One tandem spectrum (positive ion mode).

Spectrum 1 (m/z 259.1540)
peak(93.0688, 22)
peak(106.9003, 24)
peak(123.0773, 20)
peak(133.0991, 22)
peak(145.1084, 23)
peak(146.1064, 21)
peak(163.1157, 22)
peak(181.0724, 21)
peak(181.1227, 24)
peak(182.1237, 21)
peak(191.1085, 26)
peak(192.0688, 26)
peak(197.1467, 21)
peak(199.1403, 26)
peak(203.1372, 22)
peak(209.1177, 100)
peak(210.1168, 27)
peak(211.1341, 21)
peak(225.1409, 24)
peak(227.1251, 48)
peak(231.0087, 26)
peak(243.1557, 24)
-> Fragment formulas: 211.1341 C12H19O3+, 209.1177 C12H17O3+, 181.1227 C11H17O2+, 93.0688 C7H9+. Best ion formula, uncertain: C13H23O5+. Much of the strong signal is not assigned to this ion. Elutes at 4.7 min.

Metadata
Species named by the depositors: Homo sapiens
Mass spectrometer: maXis
Preparation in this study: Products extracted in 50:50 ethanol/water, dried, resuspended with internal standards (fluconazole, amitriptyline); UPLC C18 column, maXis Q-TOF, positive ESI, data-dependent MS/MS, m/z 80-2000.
Material: personal beauty product
Method: UPLC-Q-TOF maXis positive mode
Study: Personal Beauty products used during T0 and T7-T9
Repository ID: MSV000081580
